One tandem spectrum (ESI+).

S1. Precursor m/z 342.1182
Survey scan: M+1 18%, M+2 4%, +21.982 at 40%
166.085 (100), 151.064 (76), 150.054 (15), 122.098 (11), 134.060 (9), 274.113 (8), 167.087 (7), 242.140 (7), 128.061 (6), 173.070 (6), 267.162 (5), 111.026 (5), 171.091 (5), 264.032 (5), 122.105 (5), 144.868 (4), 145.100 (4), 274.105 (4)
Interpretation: Ion formula probably C15H20NO8+. tR 196 s. Energy setting: 15.

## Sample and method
Instrument: Waters SYNAPT G2-S
